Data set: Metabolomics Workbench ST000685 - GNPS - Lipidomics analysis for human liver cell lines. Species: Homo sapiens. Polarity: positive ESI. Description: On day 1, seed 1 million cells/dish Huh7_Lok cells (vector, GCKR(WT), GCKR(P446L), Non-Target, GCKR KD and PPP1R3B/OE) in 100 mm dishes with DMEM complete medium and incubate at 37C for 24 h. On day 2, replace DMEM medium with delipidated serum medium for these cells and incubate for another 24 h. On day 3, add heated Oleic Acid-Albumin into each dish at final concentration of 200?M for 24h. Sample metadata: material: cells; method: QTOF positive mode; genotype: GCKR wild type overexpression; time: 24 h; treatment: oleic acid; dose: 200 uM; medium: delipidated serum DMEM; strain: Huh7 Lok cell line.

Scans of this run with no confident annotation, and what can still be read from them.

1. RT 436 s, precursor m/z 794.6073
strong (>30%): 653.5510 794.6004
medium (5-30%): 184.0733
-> Ion C46H85NO7P+, likely [M+H]+ of C46H84NO7P; structure open. Likely class: Glycerophospholipids.
Annotated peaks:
  m/z 794.6004 C46H85NO7P+ precursor
  m/z 653.5510 C43H73O4+
  m/z 184.0733 C5H15NO4P+

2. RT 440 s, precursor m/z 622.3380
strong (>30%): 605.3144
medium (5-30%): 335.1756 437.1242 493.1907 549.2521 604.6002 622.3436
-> [M+NH4]+ of C33H50O6P2, probably Bis (2,4-di-tert-butylphenyl) pentaerythritol diphosphite, CC(C)(C)c1ccc(OP2OCC3(CO2)COP(Oc2ccc(C(C)(C)C)cc2C(C)(C)C)OC3)c(C(C)(C)C)c1.
Annotated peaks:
  m/z 622.3436 C33H54NO6P2+ precursor
  m/z 605.3144 C33H51O6P2+ (NH3 lost)
  m/z 549.2521 C29H43O6P2+ (C4H11N lost)
  m/z 493.1907 C25H35O6P2+
  m/z 437.1242 C21H27O6P2+
Structure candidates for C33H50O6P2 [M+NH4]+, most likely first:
  Bis (2,4-di-tert-butylphenyl) pentaerythritol diphosphite, CC(C)(C)c1ccc(OP2OCC3(CO2)COP(Oc2ccc(C(C)(C)C)cc2C(C)(C)C)OC3)c(C(C)(C)C)c1: 70%
  none of these: 30%

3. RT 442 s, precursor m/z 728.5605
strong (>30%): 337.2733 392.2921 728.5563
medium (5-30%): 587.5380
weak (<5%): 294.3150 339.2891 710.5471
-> Tentatively the lipid PE O-36:3 (C41H78NO7P, [M+H]+).
Annotated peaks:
  m/z 728.5563 C41H79NO7P+ precursor
  m/z 710.5471 C41H77NO6P+ (H2O lost)
  m/z 587.5380 C39H71O3+
  m/z 339.2891 C21H39O3+
  m/z 337.2733 C21H37O3+
  m/z 294.3150 C20H40N+

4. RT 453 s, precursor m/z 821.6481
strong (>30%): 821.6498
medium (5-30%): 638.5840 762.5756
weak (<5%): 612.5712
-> Likely the lipid SM 41:2;O2 (C46H91N2O6P, [M+Na]+).
Annotated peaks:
  m/z 821.6498 C46H91N2NaO6P+ precursor
  m/z 762.5756 C43H82NNaO6P+ (C3H9N lost)

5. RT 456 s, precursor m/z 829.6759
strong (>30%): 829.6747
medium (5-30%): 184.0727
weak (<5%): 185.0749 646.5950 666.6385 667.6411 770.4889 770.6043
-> Tentatively the lipid SM 42:2;O3 (C47H93N2O7P, [M+H]+).
Annotated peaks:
  m/z 829.6747 C47H94N2O7P+ precursor
  m/z 770.6043 C44H85NO7P+ (C3H9N lost)
  m/z 667.6411 C46H83O2+
  m/z 184.0727 C5H15NO4P+

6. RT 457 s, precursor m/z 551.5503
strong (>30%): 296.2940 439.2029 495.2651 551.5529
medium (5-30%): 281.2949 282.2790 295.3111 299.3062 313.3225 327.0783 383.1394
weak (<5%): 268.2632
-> Tentative composition C35H71N2O2+. This scan alone may not settle the call.

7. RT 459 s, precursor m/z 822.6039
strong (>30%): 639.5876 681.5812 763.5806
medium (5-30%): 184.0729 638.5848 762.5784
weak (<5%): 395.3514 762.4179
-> Ion formula C47H85NO8P+; adduct and structure open. Likely class: Glycerophospholipids.
Annotated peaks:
  m/z 762.5784 C45H81NO6P+ (C2H4O2 lost)
  m/z 681.5812 C45H77O4+
  m/z 639.5876 C40H79O5+
  m/z 638.5848 C43H76NO2+
  m/z 395.3514 C25H47O3+
  m/z 184.0729 C5H15NO4P+

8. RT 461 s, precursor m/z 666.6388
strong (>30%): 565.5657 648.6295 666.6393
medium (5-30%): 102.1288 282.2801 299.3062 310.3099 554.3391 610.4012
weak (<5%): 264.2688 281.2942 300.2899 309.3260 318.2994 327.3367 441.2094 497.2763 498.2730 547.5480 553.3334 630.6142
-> Tentative composition C42H84NO4+.

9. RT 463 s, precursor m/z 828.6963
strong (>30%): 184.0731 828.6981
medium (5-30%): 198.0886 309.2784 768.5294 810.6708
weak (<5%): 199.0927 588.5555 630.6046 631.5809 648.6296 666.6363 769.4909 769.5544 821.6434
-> Likely the lipid SM 42:3;O2 (C47H91N2O6P, [M+NH4]+).
Annotated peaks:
  m/z 828.6981 C47H95N3O6P+ precursor
  m/z 309.2784 C20H37O2+
  m/z 198.0886 C6H17NO4P+
  m/z 184.0731 C5H15NO4P+

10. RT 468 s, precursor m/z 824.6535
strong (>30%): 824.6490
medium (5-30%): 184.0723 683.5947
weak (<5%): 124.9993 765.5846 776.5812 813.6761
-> Ion C48H91NO7P+, likely [M+H]+ of C48H90NO7P; structure open.
Annotated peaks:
  m/z 824.6490 C48H91NO7P+ precursor
  m/z 683.5947 C45H79O4+
  m/z 184.0723 C5H15NO4P+

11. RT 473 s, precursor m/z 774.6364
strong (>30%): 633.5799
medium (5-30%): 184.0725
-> Ion C44H89NO7P+, likely [M+H]+ of C44H88NO7P; structure open. This scan alone may not settle the call.
Annotated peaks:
  m/z 633.5799 C41H77O4+
  m/z 184.0725 C5H15NO4P+

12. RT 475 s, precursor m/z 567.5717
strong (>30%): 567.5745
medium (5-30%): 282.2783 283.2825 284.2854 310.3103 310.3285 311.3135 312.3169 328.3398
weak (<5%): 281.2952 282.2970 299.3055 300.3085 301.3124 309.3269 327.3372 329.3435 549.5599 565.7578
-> Ion formula C36H73N2O2+; adduct and structure open. What was isolated is the M+2 isotope of that ion.

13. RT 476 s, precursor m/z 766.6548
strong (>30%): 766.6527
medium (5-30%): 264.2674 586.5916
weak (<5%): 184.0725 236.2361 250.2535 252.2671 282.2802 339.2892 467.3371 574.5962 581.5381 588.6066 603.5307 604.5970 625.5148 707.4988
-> Likely the lipid HexCer 40:1;O2 (C46H89NO8, [M+H-H2O]+).
Annotated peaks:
  m/z 766.6527 C46H88NO7+ precursor
  m/z 588.6066 C40H78NO+
  m/z 586.5916 C40H76NO+
  m/z 467.3371 C27H47O6+
  m/z 339.2892 C21H39O3+
  m/z 282.2802 C18H36NO+
  m/z 264.2674 C18H34N+
  m/z 252.2671 C17H34N+
  m/z 250.2535 C17H32N+
  m/z 236.2361 C16H30N+
  m/z 184.0725 C9H12O4+•

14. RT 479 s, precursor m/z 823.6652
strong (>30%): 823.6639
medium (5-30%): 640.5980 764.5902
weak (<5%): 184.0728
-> Ion C46H93N2NaO6P+, likely [M+Na]+ of C46H93N2O6P; structure open.
Annotated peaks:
  m/z 823.6639 C46H93N2NaO6P+ precursor
  m/z 764.5902 C43H84NNaO6P+ (C3H9N lost)

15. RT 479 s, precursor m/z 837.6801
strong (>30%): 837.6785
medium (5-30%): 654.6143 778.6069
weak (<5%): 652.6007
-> Likely the lipid SM 42:1;O2 (C47H95N2O6P, [M+Na]+).
Annotated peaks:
  m/z 837.6785 C47H95N2NaO6P+ precursor
  m/z 778.6069 C44H86NNaO6P+ (C3H9N lost)

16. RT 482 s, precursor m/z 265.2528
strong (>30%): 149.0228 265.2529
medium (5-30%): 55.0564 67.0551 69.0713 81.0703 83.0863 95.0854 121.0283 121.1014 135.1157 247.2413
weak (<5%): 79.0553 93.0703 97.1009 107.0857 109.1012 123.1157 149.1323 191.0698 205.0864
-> Ion formula C18H33O+; adduct and structure open.

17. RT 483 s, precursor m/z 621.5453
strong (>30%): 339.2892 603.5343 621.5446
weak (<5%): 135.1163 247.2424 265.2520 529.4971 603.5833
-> Tentative composition C39H73O5+.
Annotated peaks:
  m/z 603.5343 C39H71O4+ (H2O lost)
  m/z 529.4971 C36H65O2+ (C3H8O3 lost)
  m/z 339.2892 C21H39O3+
  m/z 265.2520 C18H33O+
  m/z 247.2424 C18H31+

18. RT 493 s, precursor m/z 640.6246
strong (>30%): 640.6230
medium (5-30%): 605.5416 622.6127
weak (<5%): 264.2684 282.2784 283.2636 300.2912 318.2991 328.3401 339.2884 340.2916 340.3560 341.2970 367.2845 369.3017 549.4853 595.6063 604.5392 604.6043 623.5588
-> Ion C40H82NO4+, likely [M+H]+ of C40H81NO4; structure open. Likely class: Sphingolipids.
Annotated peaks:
  m/z 640.6230 C40H82NO4+ precursor
  m/z 622.6127 C40H80NO3+ (H2O lost)
  m/z 604.6043 C40H78NO2+ (2 H2O lost)
  m/z 340.3560 C22H46NO+
  m/z 339.2884 C21H39O3+
  m/z 318.2991 C18H40NO3+
  m/z 283.2636 C18H35O2+
  m/z 282.2784 C18H36NO+
  m/z 264.2684 C18H34N+

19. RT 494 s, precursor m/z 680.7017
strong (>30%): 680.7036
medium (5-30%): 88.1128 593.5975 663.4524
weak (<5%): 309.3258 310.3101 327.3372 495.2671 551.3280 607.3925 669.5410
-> Fragments with one fitting formula: 88.1128 C5H14N+. Candidate ion formulas, none certain: C43H90N3O2+ (66% of fragment height). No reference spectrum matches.

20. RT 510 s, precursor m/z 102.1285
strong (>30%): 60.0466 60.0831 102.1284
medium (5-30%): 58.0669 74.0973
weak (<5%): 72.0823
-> Tentative composition C6H16N+. Some main peaks are unassigned, so the spectrum may be mixed.

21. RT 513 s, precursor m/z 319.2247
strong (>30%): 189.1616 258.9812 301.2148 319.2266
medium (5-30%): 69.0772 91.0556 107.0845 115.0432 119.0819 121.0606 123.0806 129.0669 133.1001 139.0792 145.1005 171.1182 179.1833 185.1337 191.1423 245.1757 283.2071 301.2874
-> Tentative composition C20H31O3+.

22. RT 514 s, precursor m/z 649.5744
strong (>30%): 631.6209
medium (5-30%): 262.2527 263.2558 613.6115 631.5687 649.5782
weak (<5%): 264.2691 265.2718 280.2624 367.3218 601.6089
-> Ion formula C41H77O5+; adduct and structure open. This scan alone may not settle the call. Some main peaks are unassigned, so the spectrum may be mixed.
